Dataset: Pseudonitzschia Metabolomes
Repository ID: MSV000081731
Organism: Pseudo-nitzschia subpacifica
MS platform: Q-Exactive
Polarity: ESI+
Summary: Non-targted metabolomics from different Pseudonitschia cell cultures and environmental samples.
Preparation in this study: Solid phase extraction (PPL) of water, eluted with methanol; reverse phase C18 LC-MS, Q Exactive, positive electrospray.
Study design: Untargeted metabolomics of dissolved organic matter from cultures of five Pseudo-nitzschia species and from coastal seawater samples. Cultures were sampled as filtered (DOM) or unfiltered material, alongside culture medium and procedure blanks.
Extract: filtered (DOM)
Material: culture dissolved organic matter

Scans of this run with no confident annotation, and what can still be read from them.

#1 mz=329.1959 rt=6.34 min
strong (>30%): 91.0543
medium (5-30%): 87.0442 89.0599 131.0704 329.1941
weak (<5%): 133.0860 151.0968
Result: Tentative composition C17H29O6+.
Peak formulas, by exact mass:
- m/z 329.1941 C17H29O6+ precursor
- m/z 151.0968 C6H15O4+ loss of C11H14O2
- m/z 131.0704 C6H11O3+ loss of C11H18O3
- m/z 91.0543 C7H7+
- m/z 89.0599 C4H9O2+
- m/z 87.0442 C4H7O2+

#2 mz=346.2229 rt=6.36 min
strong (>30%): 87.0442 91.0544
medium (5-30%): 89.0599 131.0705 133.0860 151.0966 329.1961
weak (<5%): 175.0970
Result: [M+NH4]+ of C17H28O6; best candidate, uncertain: OCCOCCOCCOCCOCCOCc1ccccc1.
Structure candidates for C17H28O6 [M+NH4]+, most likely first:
- OCCOCCOCCOCCOCCOCc1ccccc1, p=68%
- none of these, p=32%
Peak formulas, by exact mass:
- m/z 329.1961 C17H29O6+ loss of NH3
- m/z 175.0970 C8H15O4+ loss of C9H17NO2
- m/z 151.0966 C6H15O4+ loss of C11H17NO2
- m/z 133.0860 C6H13O3+
- m/z 131.0705 C6H11O3+
- m/z 91.0544 C7H7+
- m/z 89.0599 C4H9O2+
- m/z 87.0442 C4H7O2+

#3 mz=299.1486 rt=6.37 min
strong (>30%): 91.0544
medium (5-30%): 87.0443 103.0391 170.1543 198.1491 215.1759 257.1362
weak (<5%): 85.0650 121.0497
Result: Tentative composition C15H23O6+. This ion alone may not settle the call.
Peak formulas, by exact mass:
- m/z 103.0391 C4H7O3+ loss of C11H16O3
- m/z 91.0544 C7H7+
- m/z 87.0443 C4H7O2+

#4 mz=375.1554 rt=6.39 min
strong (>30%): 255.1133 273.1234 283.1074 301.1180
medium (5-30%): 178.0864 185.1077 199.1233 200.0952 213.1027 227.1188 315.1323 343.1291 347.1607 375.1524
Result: Likely formula C19H22N2O6 ([M+H]+, ion C19H23N2O6+).
Peak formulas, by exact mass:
- m/z 375.1524 C19H23N2O6+ precursor
- m/z 347.1607 C18H23N2O5+ loss of CO
- m/z 343.1291 C18H19N2O5+ loss of CH4O
- m/z 301.1180 C16H17N2O4+ loss of C3H6O2
- m/z 283.1074 C16H15N2O3+ loss of C3H8O3
- m/z 273.1234 C15H17N2O3+ loss of C4H6O3
- m/z 255.1133 C15H15N2O2+ loss of C4H8O4
- m/z 227.1188 C14H15N2O+ loss of C5H8O5
- m/z 213.1027 C13H13N2O+ loss of C6H10O5
- m/z 199.1233 C13H15N2+ loss of C6H8O6
- m/z 185.1077 C12H13N2+ loss of C7H10O6
- m/z 178.0864 C10H12NO2+ loss of C9H11NO4

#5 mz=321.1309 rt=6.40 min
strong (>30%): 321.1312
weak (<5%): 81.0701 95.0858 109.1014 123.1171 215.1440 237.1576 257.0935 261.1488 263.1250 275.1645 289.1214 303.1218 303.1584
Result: Likely formula C15H22O6 ([M+Na]+, ion C15H22NaO6+).
Peak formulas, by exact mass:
- m/z 321.1312 C15H22NaO6+ precursor
- m/z 263.1250 C13H20NaO4+ loss of C2H2O2
- m/z 123.1171 C9H15+ loss of C6H7NaO6
- m/z 109.1014 C8H13+
- m/z 95.0858 C7H11+
- m/z 81.0701 C6H9+

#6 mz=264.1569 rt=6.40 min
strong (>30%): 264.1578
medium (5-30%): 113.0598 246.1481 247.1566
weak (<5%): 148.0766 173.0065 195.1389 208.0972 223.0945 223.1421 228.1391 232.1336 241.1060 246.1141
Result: Composition C13H23NNaO3+; not identified further. This ion alone may not settle the call.

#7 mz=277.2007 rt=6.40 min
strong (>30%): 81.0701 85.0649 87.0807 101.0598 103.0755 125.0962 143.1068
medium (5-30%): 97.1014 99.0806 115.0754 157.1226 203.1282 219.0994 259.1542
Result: Tentative composition C14H29O5+. This ion alone may not settle the call.
Peak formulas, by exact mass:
- m/z 203.1282 C10H19O4+ loss of C4H10O
- m/z 157.1226 C9H17O2+ loss of C5H12O3
- m/z 143.1068 C8H15O2+ loss of C6H14O3
- m/z 125.0962 C8H13O+ loss of C6H16O4
- m/z 115.0754 C6H11O2+ loss of C8H18O3
- m/z 103.0755 C5H11O2+ loss of C9H18O3
- m/z 101.0598 C5H9O2+ loss of C9H20O3
- m/z 99.0806 C6H11O+ loss of C8H18O4
- m/z 97.1014 C7H13+ loss of C7H16O5
- m/z 87.0807 C5H11O+ loss of C9H18O4
- m/z 85.0649 C5H9O+ loss of C9H20O4
- m/z 81.0701 C6H9+ loss of C8H20O5

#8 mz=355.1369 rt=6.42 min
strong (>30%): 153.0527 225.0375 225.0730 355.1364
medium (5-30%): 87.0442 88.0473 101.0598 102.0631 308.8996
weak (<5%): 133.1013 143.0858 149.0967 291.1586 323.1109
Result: Likely formula C15H24O8 ([M+Na]+, ion C15H24NaO8+).
Peak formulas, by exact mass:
- m/z 355.1364 C15H24NaO8+ precursor
- m/z 323.1109 C14H20NaO7+ loss of CH4O
- m/z 225.0730 C9H14NaO5+ loss of C6H10O3
- m/z 225.0375 C8H10NaO6+ loss of C7H14O2
- m/z 153.0527 C6H10NaO3+
- m/z 149.0967 C10H13O+
- m/z 143.0858 C11H11+
- m/z 133.1013 C10H13+
- m/z 101.0598 C5H9O2+
- m/z 87.0442 C4H7O2+

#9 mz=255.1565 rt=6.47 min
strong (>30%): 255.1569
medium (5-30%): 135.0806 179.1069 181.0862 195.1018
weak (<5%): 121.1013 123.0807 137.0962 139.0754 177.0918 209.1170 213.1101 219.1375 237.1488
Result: Tentative composition C12H24NaO4+. This ion alone may not settle the call.

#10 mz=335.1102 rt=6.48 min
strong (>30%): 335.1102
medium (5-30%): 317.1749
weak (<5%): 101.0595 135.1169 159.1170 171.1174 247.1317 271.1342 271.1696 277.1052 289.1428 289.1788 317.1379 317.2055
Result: Tentative composition C15H20NaO7+.
Peak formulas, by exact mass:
- m/z 335.1102 C15H20NaO7+ precursor
- m/z 277.1052 C13H18NaO5+ loss of C2H2O2
- m/z 247.1317 C13H20NaO3+ loss of C2O4
- m/z 171.1174 C13H15+ loss of C2H5NaO7
- m/z 159.1170 C12H15+ loss of C3H5NaO7
- m/z 135.1169 C10H15+ loss of C5H5NaO7
- m/z 101.0595 C5H9O2+

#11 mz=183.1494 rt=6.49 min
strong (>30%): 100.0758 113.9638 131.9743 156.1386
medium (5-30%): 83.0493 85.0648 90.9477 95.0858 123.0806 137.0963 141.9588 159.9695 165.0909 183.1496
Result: Likely formula C10H18N2O ([M+H]+, ion C10H19N2O+).
Peak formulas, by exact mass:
- m/z 183.1496 C10H19N2O+ precursor
- m/z 156.1386 C9H18NO+ loss of HCN
- m/z 137.0963 C9H13O+ loss of CH6N2
- m/z 123.0806 C8H11O+ loss of C2H8N2
- m/z 100.0758 C5H10NO+ loss of C5H9N
- m/z 95.0858 C7H11+ loss of C3H8N2O
- m/z 85.0648 C5H9O+ loss of C5H10N2
- m/z 83.0493 C5H7O+ loss of C5H12N2

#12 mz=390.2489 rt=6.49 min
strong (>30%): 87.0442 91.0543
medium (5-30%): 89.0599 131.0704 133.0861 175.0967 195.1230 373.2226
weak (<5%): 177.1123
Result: Likely OCCOCCOCCOCCOCCOCCOCc1ccccc1 (C19H32O7, [M+NH4]+). Likely class: Benzene and substituted derivatives.
Structure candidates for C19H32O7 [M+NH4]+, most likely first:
- OCCOCCOCCOCCOCCOCCOCc1ccccc1, p=74%
- none of these, p=26%
Peak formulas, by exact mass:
- m/z 373.2226 C19H33O7+ loss of NH3
- m/z 195.1230 C8H19O5+ (*OCCOCCOCCOCCO)
- m/z 175.0967 C8H15O4+
- m/z 133.0861 C6H13O3+ (*CCOCCOCCO)
- m/z 131.0704 C6H11O3+
- m/z 91.0543 C7H7+ benzyl/tropylium
- m/z 89.0599 C4H9O2+ (*CCOCCO)
- m/z 87.0442 C4H7O2+

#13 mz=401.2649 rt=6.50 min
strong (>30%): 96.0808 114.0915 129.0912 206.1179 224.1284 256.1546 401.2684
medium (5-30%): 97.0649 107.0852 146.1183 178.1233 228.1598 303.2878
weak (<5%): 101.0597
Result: [M+H]+ of C20H36N2O6; best candidate, uncertain: COC(=O)CCCCCNC(=O)CCCCC(=O)NCCCCCC(=O)OC. Likely class: Fatty Acyls.
Structure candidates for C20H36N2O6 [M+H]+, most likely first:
- COC(=O)CCCCCNC(=O)CCCCC(=O)NCCCCCC(=O)OC, p=62%
- none of these, p=38%
Peak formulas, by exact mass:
- m/z 401.2684 C20H37N2O6+ precursor
- m/z 256.1546 C13H22NO4+ loss of C7H15NO2
- m/z 228.1598 C12H22NO3+ loss of C8H15NO3
- m/z 224.1284 C12H18NO3+ loss of C8H19NO3
- m/z 206.1179 C12H16NO2+ loss of C8H21NO4
- m/z 178.1233 C11H16NO+
- m/z 146.1183 C7H16NO2+
- m/z 129.0912 C7H13O2+
- m/z 114.0915 C6H12NO+
- m/z 107.0852 C8H11+
- m/z 101.0597 C5H9O2+
- m/z 97.0649 C6H9O+
- m/z 96.0808 C6H10N+

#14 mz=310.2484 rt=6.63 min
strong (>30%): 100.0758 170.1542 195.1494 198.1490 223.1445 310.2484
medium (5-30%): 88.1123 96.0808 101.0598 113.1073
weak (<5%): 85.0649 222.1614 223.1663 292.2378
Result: Formula candidates: C17H32N3O2+ (92% of fragment height). Top candidate: [M+H]+ of C17H31N3O2. Under C17H32N3O2+: fragments: 292.2378 C17H30N3O+, 223.1445 C12H19N2O2+, 198.1490 C11H20NO2+, 195.1494 C11H19N2O+, 170.1542 C10H20NO+, 113.1073 C6H13N2+, 101.0598 C5H9O2+, 100.0758 C5H10NO+, 96.0808 C6H10N+, 88.1123 C5H14N+, 85.0649 C5H9O+.

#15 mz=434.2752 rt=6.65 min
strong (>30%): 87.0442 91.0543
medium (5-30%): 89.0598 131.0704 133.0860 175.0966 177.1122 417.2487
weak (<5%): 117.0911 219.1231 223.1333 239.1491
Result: Likely OCCOCCOCCOCCOCCOCCOCCOCc1ccccc1 (C21H36O8, [M+NH4]+). Likely class: Benzene and substituted derivatives.
Structure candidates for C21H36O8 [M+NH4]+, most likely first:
- OCCOCCOCCOCCOCCOCCOCCOCc1ccccc1, p=74%
- none of these, p=26%
Peak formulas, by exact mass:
- m/z 417.2487 C21H37O8+ loss of NH3
- m/z 177.1122 C8H17O4+ (*CCOCCOCCOCCO)
- m/z 175.0966 C8H15O4+
- m/z 133.0860 C6H13O3+ (*CCOCCOCCO)
- m/z 131.0704 C6H11O3+
- m/z 91.0543 C7H7+ benzyl/tropylium
- m/z 89.0598 C4H9O2+ (*CCOCCO)
- m/z 87.0442 C4H7O2+

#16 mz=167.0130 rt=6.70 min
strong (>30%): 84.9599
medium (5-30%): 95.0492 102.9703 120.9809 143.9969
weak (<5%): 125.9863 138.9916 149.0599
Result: Reads as inorganic or metal-containing ion.

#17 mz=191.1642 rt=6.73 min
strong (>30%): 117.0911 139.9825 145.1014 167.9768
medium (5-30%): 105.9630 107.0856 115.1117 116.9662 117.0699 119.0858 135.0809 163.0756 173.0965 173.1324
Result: Tentative composition C10H23O3+. Some main peaks are unassigned, so the spectrum may be mixed.

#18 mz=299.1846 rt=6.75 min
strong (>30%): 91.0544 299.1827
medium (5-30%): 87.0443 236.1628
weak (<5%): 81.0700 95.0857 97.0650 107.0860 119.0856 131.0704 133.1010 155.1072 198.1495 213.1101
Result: By mass alone: 91.0544 C7H7+, 87.0443 C4H7O2+. Formula candidates: C16H27O5+ (85% of fragment height).

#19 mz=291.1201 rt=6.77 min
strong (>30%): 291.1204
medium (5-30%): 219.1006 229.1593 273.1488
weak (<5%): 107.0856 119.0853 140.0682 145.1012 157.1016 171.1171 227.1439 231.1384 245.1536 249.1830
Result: Tentative composition C14H20NaO5+. This ion alone may not settle the call.
Peak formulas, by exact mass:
- m/z 291.1204 C14H20NaO5+ precursor
- m/z 171.1171 C13H15+ loss of CH5NaO5
- m/z 157.1016 C12H13+ loss of C2H7NaO5
- m/z 145.1012 C11H13+ loss of C3H7NaO5
- m/z 119.0853 C9H11+ loss of C5H9NaO5
- m/z 107.0856 C8H11+ loss of C6H9NaO5

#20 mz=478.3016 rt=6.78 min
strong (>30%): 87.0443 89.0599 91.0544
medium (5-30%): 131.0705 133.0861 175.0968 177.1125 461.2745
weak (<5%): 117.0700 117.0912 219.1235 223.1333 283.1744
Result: [M+NH4]+ of C23H40O9; best candidate, uncertain: OCCOCCOCCOCCOCCOCCOCCOCCOCc1ccccc1. Likely class: Benzene and substituted derivatives.
Structure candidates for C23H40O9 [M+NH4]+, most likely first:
- OCCOCCOCCOCCOCCOCCOCCOCCOCc1ccccc1, p=63%
- OCCOCCOCCOCCOCCOCCOCCOCC(O)Cc1ccccc1, p=3%
- none of these, p=34%
Peak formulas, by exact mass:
- m/z 461.2745 C23H41O9+ loss of NH3
- m/z 223.1333 C13H19O3+
- m/z 177.1125 C8H17O4+
- m/z 175.0968 C8H15O4+
- m/z 133.0861 C6H13O3+
- m/z 131.0705 C6H11O3+
- m/z 117.0912 C6H13O2+
- m/z 91.0544 C7H7+
- m/z 89.0599 C4H9O2+
- m/z 87.0443 C4H7O2+

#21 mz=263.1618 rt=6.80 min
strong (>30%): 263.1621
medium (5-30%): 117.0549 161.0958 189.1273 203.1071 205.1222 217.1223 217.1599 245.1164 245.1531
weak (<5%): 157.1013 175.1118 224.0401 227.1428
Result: Tentative composition C14H24NaO3+. This ion alone may not settle the call.

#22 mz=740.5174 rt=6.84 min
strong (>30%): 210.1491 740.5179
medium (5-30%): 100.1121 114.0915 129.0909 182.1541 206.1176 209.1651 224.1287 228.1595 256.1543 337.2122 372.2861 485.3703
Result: [M+H]+ of C38H69N5O9; a weak lead is COC(=O)CCCCCNC(=O)CCCCCNC(=O)CCCCCNC(=O)CCCCCNC(=O)CCCCCNC(=O)CCCCC(=O)OC or something close to it. Likely class: Fatty Acyls.
Structure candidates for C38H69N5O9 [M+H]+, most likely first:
- COC(=O)CCCCCNC(=O)CCCCCNC(=O)CCCCCNC(=O)CCCCCNC(=O)CCCCCNC(=O)CCCCC(=O)OC, p=27%
- none of these, p=73%
Peak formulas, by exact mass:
- m/z 740.5179 C38H70N5O9+ precursor
- m/z 485.3703 C25H49N4O5+
- m/z 372.2861 C19H38N3O4+
- m/z 337.2122 C18H29N2O4+
- m/z 256.1543 C13H22NO4+
- m/z 228.1595 C12H22NO3+
- m/z 224.1287 C12H18NO3+
- m/z 210.1491 C12H20NO2+
- m/z 209.1651 C12H21N2O+
- m/z 206.1176 C12H16NO2+
- m/z 182.1541 C11H20NO+
- m/z 129.0909 C7H13O2+
- m/z 114.0915 C6H12NO+
- m/z 100.1121 C6H14N+

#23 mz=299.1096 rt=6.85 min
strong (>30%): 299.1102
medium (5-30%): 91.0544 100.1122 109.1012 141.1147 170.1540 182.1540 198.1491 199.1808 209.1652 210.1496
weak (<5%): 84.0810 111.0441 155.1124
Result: By mass alone: 111.0441 C6H7O2+, 109.1012 C8H13+, 91.0544 C7H7+, 84.0810 C5H10N+.

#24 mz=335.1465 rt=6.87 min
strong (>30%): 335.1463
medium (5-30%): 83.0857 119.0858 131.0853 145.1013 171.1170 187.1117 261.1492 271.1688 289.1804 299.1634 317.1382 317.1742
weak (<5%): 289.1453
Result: Tentative composition C16H24NaO6+.
Peak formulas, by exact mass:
- m/z 335.1463 C16H24NaO6+ precursor
- m/z 261.1492 C16H21O3+ loss of H3NaO3
- m/z 187.1117 C13H15O+ loss of C3H9NaO5
- m/z 171.1170 C13H15+ loss of C3H9NaO6
- m/z 145.1013 C11H13+ loss of C5H11NaO6
- m/z 131.0853 C10H11+
- m/z 119.0858 C9H11+
- m/z 83.0857 C6H11+

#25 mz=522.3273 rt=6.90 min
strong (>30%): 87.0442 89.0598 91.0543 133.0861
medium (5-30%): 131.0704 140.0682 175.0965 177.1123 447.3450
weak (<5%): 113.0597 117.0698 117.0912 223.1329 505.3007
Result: Likely OCCOCCOCCOCCOCCOCCOCCOCCOCCOCc1ccccc1 (C25H44O10, [M+NH4]+). Likely class: Benzene and substituted derivatives.
Structure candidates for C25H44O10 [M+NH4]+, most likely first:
- OCCOCCOCCOCCOCCOCCOCCOCCOCCOCc1ccccc1, p=74%
- none of these, p=26%
Peak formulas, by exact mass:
- m/z 177.1123 C8H17O4+ (*CCOCCOCCOCCO)
- m/z 175.0965 C8H15O4+
- m/z 133.0861 C6H13O3+ (*CCOCCOCCO)
- m/z 131.0704 C6H11O3+
- m/z 91.0543 C7H7+ benzyl/tropylium
- m/z 89.0598 C4H9O2+ (*CCOCCO)
- m/z 87.0442 C4H7O2+

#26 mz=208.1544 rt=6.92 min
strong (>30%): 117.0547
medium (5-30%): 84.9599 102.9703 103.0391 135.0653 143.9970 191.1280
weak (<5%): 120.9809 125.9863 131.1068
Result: Likely formula C9H18O4 ([M+NH4]+, ion C9H22NO4+). Some main peaks are unassigned, so the spectrum may be mixed.

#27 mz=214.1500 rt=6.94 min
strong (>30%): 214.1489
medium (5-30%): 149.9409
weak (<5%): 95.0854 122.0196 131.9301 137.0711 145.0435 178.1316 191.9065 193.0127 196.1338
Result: Unknown.

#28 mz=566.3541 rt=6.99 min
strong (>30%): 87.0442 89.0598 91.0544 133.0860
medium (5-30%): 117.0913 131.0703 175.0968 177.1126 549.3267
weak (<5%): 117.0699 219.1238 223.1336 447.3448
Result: Likely OCCOCCOCCOCCOCCOCCOCCOCCOCCOCCOCc1ccccc1 (C27H48O11, [M+NH4]+). Likely class: Benzene and substituted derivatives.
Structure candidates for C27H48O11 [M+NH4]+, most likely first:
- OCCOCCOCCOCCOCCOCCOCCOCCOCCOCCOCc1ccccc1, p=74%
- none of these, p=26%
Peak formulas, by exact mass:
- m/z 549.3267 C27H49O11+ loss of NH3
- m/z 219.1238 C10H19O5+
- m/z 177.1126 C8H17O4+ (*CCOCCOCCOCCO)
- m/z 175.0968 C8H15O4+
- m/z 133.0860 C6H13O3+ (*CCOCCOCCO)
- m/z 131.0703 C6H11O3+
- m/z 117.0913 C6H13O2+
- m/z 91.0544 C7H7+ benzyl/tropylium
- m/z 89.0598 C4H9O2+ (*CCOCCO)
- m/z 87.0442 C4H7O2+

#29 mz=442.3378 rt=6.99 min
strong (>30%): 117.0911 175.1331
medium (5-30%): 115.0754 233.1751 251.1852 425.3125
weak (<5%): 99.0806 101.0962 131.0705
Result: Likely PPG (7), CC(O)COC(C)COC(C)COC(C)COC(C)COC(C)COC(C)CO (C21H44O8, [M+NH4]+). Likely class: Organooxygen compounds.
Structure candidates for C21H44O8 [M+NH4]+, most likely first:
- PPG (7), CC(O)COC(C)COC(C)COC(C)COC(C)COC(C)COC(C)CO, p=76%
- CC(O)COCC(C)OCC(C)OCC(C)OCC(C)OCC(C)OCC(C)O, p=4%
- none of these, p=20%
Peak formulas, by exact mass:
- m/z 425.3125 C21H45O8+ loss of NH3
- m/z 251.1852 C12H27O5+ loss of C9H21NO3
- m/z 233.1751 C12H25O4+
- m/z 175.1331 C9H19O3+
- m/z 117.0911 C6H13O2+
- m/z 115.0754 C6H11O2+
